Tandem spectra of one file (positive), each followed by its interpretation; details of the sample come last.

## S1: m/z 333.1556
316.1297	0.28 C16H18N3O4+ (loss of NH3)
315.1453	1.00 C16H19N4O3+ (loss of H2O)
270.1241	0.31 C15H16N3O2+ (loss of CH5NO2)
269.1408	0.11 C15H17N4O+ (loss of CH2O2 + H2O)
205.0974	0.20 C11H13N2O2+
188.0709	0.51 C11H10NO2+
159.0917	0.08 C10H11N2+
132.0809	0.14 C9H10N+
130.0653	0.33 C9H8N+
129.1024	0.07 C6H13N2O+
86.0966	0.08 C5H12N+
84.0810	0.08 C5H10N+
84.0447	0.18 C4H6NO+
83.0606	0.36 C4H7N2+
Annotation?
[M+H]+ of C16H20N4O4; a weak lead is Glutaminyl-tryptophan, NC(=O)CCC(N)C(=O)NC(Cc1c[nH]c2ccccc12)C(=O)O or something close to it. Retention 1.8 min.
Ranked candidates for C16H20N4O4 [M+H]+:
Glutaminyl-tryptophan, NC(=O)CCC(N)C(=O)NC(Cc1c[nH]c2ccccc12)C(=O)O 0.65
NC(=O)C(N)CCC(=O)NC(Cc1c[nH]c2ccccc12)C(=O)O 0.04
not listed 0.31

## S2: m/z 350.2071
350.2058	1.00 C16H29N3NaO4+ (precursor)
263.1397	0.02 C14H19N2O3+ (loss of C2H10NNaO)
251.1369	0.32 C11H20N2NaO3+ (loss of C5H9NO)
237.1209	0.19 C10H18N2NaO3+
233.1268	0.06 C11H18N2NaO2+
207.1130	0.07 C11H15N2O2+
157.0978	0.04 C7H13N2O2+
154.0842	0.06 C6H13NNaO2+
140.0682	0.07 C5H11NNaO2+
138.0526	0.11 C5H9NNaO2+
129.1025	0.03 C6H13N2O+
120.0807	0.03 C8H10N+
116.0706	0.10 C5H10NO2+
86.0966	0.04 C5H12N+
Which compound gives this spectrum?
Likely formula C16H29N3O4 ([M+Na]+, ion C16H29N3NaO4+). Retention 1.9 min.

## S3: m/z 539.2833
539.2804	1.00 C24H39N6O8+ (precursor)
521.2724	0.03 C24H37N6O7+ (loss of H2O)
495.2547	0.19 C22H35N6O7+ (loss of C2H4O)
481.3433	0.03
460.2189	0.03 C22H30N5O6+ (loss of C2H9NO2)
384.1816	0.03
381.2110	0.09
338.7141	0.03
282.1431	0.05
245.0771	0.04
136.0759	0.15 C8H10NO+
110.0717	0.02 C5H8N3+
102.0549	0.03 C4H8NO2+
91.9035	0.03
Which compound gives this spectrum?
Tentative composition C24H39N6O8+. Another ion of the same compound would help confirm this. Retention 1.9 min.

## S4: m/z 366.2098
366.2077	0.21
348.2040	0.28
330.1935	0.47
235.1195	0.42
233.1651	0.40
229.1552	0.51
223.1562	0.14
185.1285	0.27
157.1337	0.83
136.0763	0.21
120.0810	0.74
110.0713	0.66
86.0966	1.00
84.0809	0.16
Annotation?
Fragments with one fitting formula: 136.0763 C8H10NO+, 120.0810 C8H10N+, 110.0713 C5H8N3+, 86.0966 C5H12N+, 84.0809 C5H10N+. Possible markers: 136.0763 (tyrosine immonium), 120.0810 (phenylalanine immonium), 110.0713 (histidine immonium). Retention 1.9 min.

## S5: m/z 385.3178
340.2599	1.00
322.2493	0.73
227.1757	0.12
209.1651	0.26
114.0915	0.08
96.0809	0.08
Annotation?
Formula candidates: C20H41N4O3+ 0.65. The first would be C20H40N4O3 as [M+H]+. If C20H41N4O3+: assigned ions: 340.2599 C18H34N3O3+, 322.2493 C18H32N3O2+, 227.1757 C12H23N2O2+, 209.1651 C12H21N2O+, 114.0915 C6H12NO+, 96.0809 C6H10N+. Losses from the precursor: C2H7N to 340.2599. Retention 2.0 min.

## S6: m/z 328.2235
328.2233	0.28 C16H30N3O4+ (precursor)
229.1550	1.00 C11H21N2O3+ (loss of C5H9NO)
215.1394	0.75 C10H19N2O3+
211.1444	0.10 C11H19N2O2+
197.1286	0.14 C10H17N2O2+
183.1494	0.13 C10H19N2O+
169.1337	0.15 C9H17N2O+
86.0966	0.13 C5H12N+
What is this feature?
[M+H]+ of C16H29N3O4; a weak lead is CCC(C)C(NC(=O)C1CCCN1C(=O)C(N)C(C)C)C(=O)O or something close to it. Retention 2.0 min.
Ranked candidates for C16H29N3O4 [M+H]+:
Ile-Pro-Val, CCC(C)C(N)C(=O)N1CCCC1C(=O)NC(C(=O)O)C(C)C 0.28
Leu-Pro-Val, CC(C)CC(N)C(=O)N1CCCC1C(=O)NC(C(=O)O)C(C)C 0.14
Diprotin B, CC(C)CC(NC(=O)C1CCCN1C(=O)C(N)C(C)C)C(=O)O 0.08
CCC(C)C(NC(=O)C1CCCN1C(=O)C(N)C(C)C)C(=O)O 0.06
not listed 0.44

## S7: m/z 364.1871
364.1866	0.34 C18H26N3O5+ (precursor)
263.1394	1.00 C14H19N2O3+
217.1171	0.06
199.1080	0.30 C9H15N2O3+
171.1130	0.47 C8H15N2O2+
166.0865	0.13 C9H12NO2+
155.0817	0.05 C7H11N2O2+
153.1026	0.08 C8H13N2O+
127.0868	0.05 C6H11N2O+
120.0809	0.16 C8H10N+
What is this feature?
Likely Thr-Pro-Phe, CC(O)C(N)C(=O)N1CCCC1C(=O)NC(Cc1ccccc1)C(=O)O or a close isomer (C18H25N3O5, [M+H]+). Likely class: Polypeptides. Retention 2.0 min.
Ranked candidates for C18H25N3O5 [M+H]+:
Thr-Pro-Phe, CC(O)C(N)C(=O)N1CCCC1C(=O)NC(Cc1ccccc1)C(=O)O 0.76
not listed 0.24

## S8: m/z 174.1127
132.1019	0.32 C6H14NO2+ (loss of C2H2O)
128.1070	0.25 C7H14NO+ (loss of CH2O2)
86.0965	1.00 C5H12N+ (loss of C3H4O3)
What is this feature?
[M+H]+ of C8H15NO3; a weak lead is N-acetyl-l-leucine, CC(=O)NC(CC(C)C)C(=O)O or something close to it. Likely class: Carboxylic acids and derivatives. Retention 2.0 min.
Ranked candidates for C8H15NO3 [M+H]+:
N-acetyl-l-leucine, CC(=O)NC(CC(C)C)C(=O)O 0.63
N-Acetyl-allo-isoleucine, CCC(C)C(NC(C)=O)C(=O)O 0.06
N-acetyl-d-norleucine, CCCCC(NC(C)=O)C(=O)O 0.06
not listed 0.25

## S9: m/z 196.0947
196.0949	1.00 C8H15NNaO3+ (precursor)
166.0865	0.03
165.1388	0.02
150.1117	0.03
131.9746	0.07
129.1024	0.09
125.0709	0.03
120.0809	0.56 C8H10N+ (loss of H5NaO3)
113.9639	0.13
84.0810	0.26 C5H10N+
Which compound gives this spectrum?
Likely formula C8H15NO3 ([M+Na]+, ion C8H15NNaO3+). Retention 2.0 min.
Ranked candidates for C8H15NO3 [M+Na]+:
N-acetyl-l-leucine, CC(=O)NC(CC(C)C)C(=O)O 0.37
N-Acetyl-allo-isoleucine, CCC(C)C(NC(C)=O)C(=O)O 0.14
not listed 0.49

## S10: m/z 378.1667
378.1668	0.20 C18H24N3O6+ (precursor)
360.1561	0.05 C18H22N3O5+ (loss of H2O)
343.1292	0.18 C18H19N2O5+ (loss of H2O + NH3)
301.1187	0.23 C16H17N2O4+ (loss of C2H7NO2)
263.1393	0.54 C14H19N2O3+
227.1180	0.05 C14H15N2O+
213.0872	0.39 C9H13N2O4+
196.0606	0.10 C9H10NO4+
185.0923	1.00 C8H13N2O3+
167.0817	0.15 C8H11N2O2+
166.0865	0.18 C9H12NO2+
125.0710	0.14 C6H9N2O+
120.0809	0.38 C8H10N+
88.0395	0.10 C3H6NO2+
What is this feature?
[M+H]+ of C18H23N3O6; a weak lead is Asp-Pro-Phe, NC(CC(=O)O)C(=O)N1CCCC1C(=O)NC(Cc1ccccc1)C(=O)O or something close to it. Likely class: Polypeptides. Retention 2.1 min.
Ranked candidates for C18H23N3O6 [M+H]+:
Asp-Pro-Phe, NC(CC(=O)O)C(=O)N1CCCC1C(=O)NC(Cc1ccccc1)C(=O)O 0.54
not listed 0.46

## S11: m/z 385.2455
385.2460	0.44 C18H33N4O5+ (precursor)
340.2596	0.09
272.1608	1.00 C12H22N3O4+
264.1054	0.08
254.1507	0.09 C12H20N3O3+
246.0950	0.12 C8H14N4O5+•
226.1556	0.07 C11H20N3O2+
211.1444	0.15 C11H19N2O2+
197.1289	0.08 C10H17N2O2+
183.1494	0.15 C10H19N2O+
169.1337	0.14 C9H17N2O+
155.0817	0.67 C7H11N2O2+
127.0867	0.31 C6H11N2O+
86.0966	0.20 C5H12N+
Annotation?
Likely formula C18H32N4O5 ([M+H]+, ion C18H33N4O5+). Likely class: Polypeptides. Retention 2.1 min.

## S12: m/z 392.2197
392.2196	0.16 C20H30N3O5+ (precursor)
279.1343	1.00 C14H19N2O4+
263.1395	0.07 C14H19N2O3+
211.1444	0.15 C11H19N2O2+
209.0923	0.20 C10H13N2O3+
183.1494	0.21 C10H19N2O+
182.0812	0.04 C9H12NO3+
181.0974	0.25 C9H13N2O2+
166.0865	0.29 C9H12NO2+
149.0237	0.06 C8H5O3+
120.0810	0.24 C8H10N+
116.0707	0.05 C5H10NO2+
86.0966	0.16 C5H12N+
84.0445	0.04 C4H6NO+
Annotation?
Likely formula C20H29N3O5 ([M+H]+, ion C20H30N3O5+). Retention 2.1 min.

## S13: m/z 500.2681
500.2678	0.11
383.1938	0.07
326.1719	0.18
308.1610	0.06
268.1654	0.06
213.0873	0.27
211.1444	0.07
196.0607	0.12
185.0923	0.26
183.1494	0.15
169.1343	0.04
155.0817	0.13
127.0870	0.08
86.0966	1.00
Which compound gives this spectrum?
Fragments with one fitting formula: 127.0870 C6H11N2O+, 86.0966 C5H12N+. Possible markers: 86.0966 (leucine or isoleucine immonium). Retention 2.1 min.

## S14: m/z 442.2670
442.2684	0.23 C20H36N5O6+ (precursor)
343.1967	0.08 C15H27N4O5+ (loss of C5H9NO)
329.1819	0.29 C14H25N4O5+
312.1566	0.09 C14H22N3O5+
232.1297	0.09 C9H18N3O4+
229.1551	1.00 C11H21N2O3+
215.1393	0.16 C10H19N2O3+
212.1037	0.23 C9H14N3O3+
211.1443	0.10 C11H19N2O2+
186.1237	0.24 C8H16N3O2+
183.1495	0.16 C10H19N2O+
129.1022	0.09 C6H13N2O+
87.0556	0.07 C3H7N2O+
86.0966	0.12 C5H12N+
Best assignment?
Likely formula C20H35N5O6 ([M+H]+, ion C20H36N5O6+). Retention 2.1 min.
Ranked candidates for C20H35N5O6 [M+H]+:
CCC(C)C(NC(=O)C1CCCN1C(=O)C(NC(=O)C(N)CC(N)=O)C(C)C)C(=O)O (in silico) 0.09
CCC(C)C(NC(=O)C1CCCN1C(=O)C(CC(N)=O)NC(=O)C(N)C(C)C)C(=O)O (in silico) 0.03
not listed 0.88

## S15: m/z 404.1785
404.1780	1.00 C18H27N3NaO6+ (precursor)
374.1709	0.15 C17H25N3NaO5+ (loss of CH2O)
346.1330	0.04
317.1478	0.08 C15H22N2NaO4+ (loss of C3H5NO2)
304.1200	0.05 C16H18NO5+
223.1444	0.11 C12H19N2O2+
195.1493	0.12 C11H19N2O+
167.1551	0.14 C10H19N2+
136.0756	0.05 C8H10NO+
129.1021	0.08 C6H13N2O+
118.0864	0.03 C5H12NO2+
98.0964	0.05 C6H12N+
86.0967	0.12 C5H12N+
84.0810	0.08 C5H10N+
What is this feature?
Tentative composition C18H27N3NaO6+. Retention 2.2 min.

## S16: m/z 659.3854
659.3845	1.00 C27H51N10O9+ (precursor)
642.3531	0.22
495.2925	0.07
414.2466	0.20
400.2184	0.06 C17H30N5O6+
397.2209	0.08
382.2091	0.12
253.1660	0.11
198.0869	0.09 C8H12N3O3+
157.1342	0.14 C8H17N2O+
143.1186	0.09 C7H15N2O+
115.0868	0.09 C5H11N2O+
112.0868	0.08 C5H10N3+
86.0967	0.57 C5H12N+
Best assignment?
Likely formula C27H50N10O9 ([M+H]+, ion C27H51N10O9+). Retention 2.2 min.

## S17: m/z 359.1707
359.1711	0.14 C18H23N4O4+ (precursor)
302.1504	0.18 C16H20N3O3+ (loss of C2H3NO)
205.0978	0.07 C11H13N2O2+
200.1393	0.04 C9H18N3O2+
188.0709	0.16 C11H10NO2+
159.0921	0.08 C10H11N2+
155.0817	0.59 C7H11N2O2+
129.1024	0.20 C6H13N2O+
127.0868	1.00 C6H11N2O+
86.0967	0.13 C5H12N+
84.0810	0.10 C5H10N+
Best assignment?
Likely NCC(=O)N1CCCC1C(=O)NC(Cc1c[nH]c2ccccc12)C(=O)O or a close isomer (C18H22N4O4, [M+H]+). Likely class: Carboxylic acids and derivatives. Retention 2.2 min.
Ranked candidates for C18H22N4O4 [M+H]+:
NCC(=O)N1CCCC1C(=O)NC(Cc1c[nH]c2ccccc12)C(=O)O 0.75
not listed 0.25

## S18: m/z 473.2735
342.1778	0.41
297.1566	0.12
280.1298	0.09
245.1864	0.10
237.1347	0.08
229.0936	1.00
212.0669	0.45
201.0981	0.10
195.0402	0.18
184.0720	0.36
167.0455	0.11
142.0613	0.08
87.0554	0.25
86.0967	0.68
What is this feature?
Fragments with one fitting formula: 87.0554 C3H7N2O+, 86.0967 C5H12N+. Retention 2.2 min.

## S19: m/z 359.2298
325.1763	0.05
228.1348	0.22 C10H18N3O3+
200.1396	1.00 C9H18N3O2+
183.1130	0.20 C9H15N2O2+
155.1181	0.22 C8H15N2O+
141.1023	0.13 C7H13N2O+
132.1020	0.06 C6H14NO2+
129.1023	0.08 C6H13N2O+
86.0966	0.64 C5H12N+
Identity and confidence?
[M+H]+ of C16H30N4O5; a weak lead is Asn-Leu-Ile, CCC(C)C(NC(=O)C(CC(C)C)NC(=O)C(N)CC(N)=O)C(=O)O or something close to it. Likely class: Polypeptides. Retention 2.3 min.

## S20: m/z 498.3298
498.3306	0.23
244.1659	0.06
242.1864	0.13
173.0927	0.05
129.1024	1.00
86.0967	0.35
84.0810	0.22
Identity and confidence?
Fragments with one fitting formula: 86.0967 C5H12N+, 84.0810 C5H10N+. Possible markers: 86.0967 (leucine or isoleucine immonium), 84.0810 (lysine or pipecolate immonium). Retention 2.3 min.

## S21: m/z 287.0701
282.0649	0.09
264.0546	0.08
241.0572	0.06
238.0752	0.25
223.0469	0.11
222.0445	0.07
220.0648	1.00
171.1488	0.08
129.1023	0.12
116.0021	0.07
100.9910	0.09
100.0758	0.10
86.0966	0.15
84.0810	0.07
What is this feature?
Fragments with one fitting formula: 86.0966 C5H12N+, 84.0810 C5H10N+. Possible markers: 86.0966 (leucine or isoleucine immonium). Retention 2.3 min.

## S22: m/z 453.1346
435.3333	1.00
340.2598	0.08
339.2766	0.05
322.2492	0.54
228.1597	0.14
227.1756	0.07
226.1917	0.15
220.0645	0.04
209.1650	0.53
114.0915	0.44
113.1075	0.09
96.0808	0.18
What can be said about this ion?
Fragments with one fitting formula: 113.1075 C6H13N2+, 96.0808 C6H10N+. Retention 2.3 min.

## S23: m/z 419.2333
419.2368	0.07 C18H35N4O5S+ (precursor)
320.1636	0.09 C13H26N3O4S+ (loss of C5H9NO)
270.1815	0.07 C13H24N3O3+
213.1599	0.45 C11H21N2O2+
207.0800	0.28
185.1651	1.00 C10H21N2O+
171.1128	0.04 C8H15N2O2+
161.0748	0.05 C6H13N2OS+
159.0770	0.08 C6H11N2O3+
150.0585	0.20 C5H12NO2S+
120.0809	0.05 C8H10N+
113.0710	0.08 C5H9N2O+
104.0529	0.05 C4H10NS+
86.0966	0.84 C5H12N+
What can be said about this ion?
Likely formula C18H34N4O5S ([M+H]+, ion C18H35N4O5S+). Retention 2.3 min.

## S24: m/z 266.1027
248.0921	0.09 C13H14NO4+ (loss of H2O)
230.0813	0.04 C13H12NO3+ (loss of 2 H2O)
220.0971	0.10 C12H14NO3+ (loss of CH2O2)
202.0864	0.34 C12H12NO2+ (loss of CH2O2 + H2O)
166.0865	0.21 C9H12NO2+ (*NC(Cc1ccccc1)C(=O)O)
131.0494	0.04 C9H7O+
120.0809	1.00 C8H10N+ phenylalanine immonium
101.0234	0.14 C4H5O3+ (*C(=O)CCC(=O)O)
86.0965	0.07 C5H12N+
Best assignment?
Likely N-succinyl-phenylalanine, O=C(O)CCC(=O)NC(Cc1ccccc1)C(=O)O (C13H15NO5, [M+H]+). Likely class: Carboxylic acids and derivatives. Retention 2.4 min.
Ranked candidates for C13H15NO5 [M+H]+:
N-succinyl-phenylalanine, O=C(O)CCC(=O)NC(Cc1ccccc1)C(=O)O 0.74
not listed 0.26

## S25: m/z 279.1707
279.1707	0.07 C15H23N2O3+ (precursor)
166.0864	0.13 C9H12NO2+
120.0809	0.57 C8H10N+
86.0966	1.00 C5H12N+
Identity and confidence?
[M+H]+ of C15H22N2O3; a weak lead is H-Leu-Phe-OH, CC(C)CC(N)C(=O)NC(Cc1ccccc1)C(=O)O or something close to it. Retention 2.4 min.
Ranked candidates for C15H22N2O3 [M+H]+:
H-Leu-Phe-OH, CC(C)CC(N)C(=O)NC(Cc1ccccc1)C(=O)O 0.53
H-Ile-Phe, CCC(C)C(N)C(=O)NC(Cc1ccccc1)C(=O)O 0.06
not listed 0.41

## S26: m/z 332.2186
219.1344	0.13 C9H19N2O4+
201.1235	0.31 C9H17N2O3+
173.1287	1.00 C8H17N2O2+
149.0599	0.25 C9H9O2+
132.1019	0.09 C6H14NO2+
87.0555	0.06 C3H7N2O+
86.0966	0.60 C5H12N+
Best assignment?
[M+H]+ of C15H29N3O5; a weak lead is Ser-Ile-Leu, CCC(C)C(NC(=O)C(N)CO)C(=O)NC(CC(C)C)C(=O)O or something close to it. Likely class: Carboxylic acids and derivatives. Retention 2.4 min.
Ranked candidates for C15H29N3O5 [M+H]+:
Ser-Ile-Ile, CCC(C)C(NC(=O)C(NC(=O)C(N)CO)C(C)CC)C(=O)O 0.16
Ser-Ile-Leu, CCC(C)C(NC(=O)C(N)CO)C(=O)NC(CC(C)C)C(=O)O 0.10
Ser-Leu-Leu, CC(C)CC(NC(=O)C(CC(C)C)NC(=O)C(N)CO)C(=O)O 0.04
Ser-Leu-Ile, CCC(C)C(NC(=O)C(CC(C)C)NC(=O)C(N)CO)C(=O)O 0.04
not listed 0.66

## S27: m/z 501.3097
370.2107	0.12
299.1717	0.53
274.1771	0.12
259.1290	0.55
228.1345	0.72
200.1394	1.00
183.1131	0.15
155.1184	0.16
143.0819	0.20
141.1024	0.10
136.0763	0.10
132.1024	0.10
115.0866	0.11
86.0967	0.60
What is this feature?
Fragments with one fitting formula: 155.1184 C8H15N2O+, 143.0819 C6H11N2O2+, 136.0763 C8H10NO+, 132.1024 C6H14NO2+, 115.0866 C5H11N2O+, 86.0967 C5H12N+. Possible markers: 86.0967 (leucine or isoleucine immonium). Retention 2.4 min.

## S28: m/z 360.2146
229.1187	0.17 C10H17N2O4+
201.1236	1.00 C9H17N2O3+
183.1131	0.09 C9H15N2O2+
156.1022	0.06 C8H14NO2+
141.1024	0.07 C7H13N2O+
132.1020	0.06 C6H14NO2+
86.0966	0.38 C5H12N+
Which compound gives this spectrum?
[M+H]+ of C16H29N3O6; a weak lead is Leu-Asp-Ile, CCC(C)C(NC(=O)C(CC(=O)O)NC(=O)C(N)CC(C)C)C(=O)O or something close to it. Retention 2.4 min.
Ranked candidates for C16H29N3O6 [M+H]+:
Ile-Asp-Ile, CCC(C)C(N)C(=O)NC(CC(=O)O)C(=O)NC(C(=O)O)C(C)CC 0.13
Leu-Asp-Ile, CCC(C)C(NC(=O)C(CC(=O)O)NC(=O)C(N)CC(C)C)C(=O)O 0.08
Ile-Asp-Leu, CCC(C)C(N)C(=O)NC(CC(=O)O)C(=O)NC(CC(C)C)C(=O)O 0.06
Leu-Asp-Leu, CC(C)CC(N)C(=O)NC(CC(=O)O)C(=O)NC(CC(C)C)C(=O)O 0.06
not listed 0.67

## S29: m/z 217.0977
175.0868	0.59 C10H11N2O+ (loss of C2H2O)
171.0919	0.08 C11H11N2+ (loss of CH2O2)
158.0603	0.25 C10H8NO+ (loss of C2H5NO)
157.0762	0.35 C10H9N2+ (loss of C2H4O2)
130.0652	0.18 C9H8N+ (loss of C3H5NO2)
129.1024	0.20
120.0809	0.12 C8H10N+ (loss of C4H3NO2)
118.0652	0.51 C8H8N+ (loss of C4H5NO2)
116.0710	0.04
100.0395	1.00 C4H6NO2+
86.0966	0.08
84.0810	0.30
Annotation?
[M+H]+ of C12H12N2O2; best candidate, uncertain: N-Acetyl-beta-oxotryptamine, CC(=O)NCC(=O)c1c[nH]c2ccccc12. Retention 2.5 min.
Ranked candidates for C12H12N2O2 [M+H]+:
N-Acetyl-beta-oxotryptamine, CC(=O)NCC(=O)c1c[nH]c2ccccc12 0.68
N-[(1S)-1-(1H-indol-3-yl)-2-oxoethyl]acetamide, CC(=O)NC(C=O)c1c[nH]c2ccccc12 0.04
not listed 0.28

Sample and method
Organism: Bacillus subtilis
Acquired on: Q Exactive
Preparation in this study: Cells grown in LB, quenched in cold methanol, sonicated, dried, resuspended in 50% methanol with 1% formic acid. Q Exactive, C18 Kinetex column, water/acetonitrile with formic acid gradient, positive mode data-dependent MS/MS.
Title: Bacillus-Fungus interaction IV
Keywords: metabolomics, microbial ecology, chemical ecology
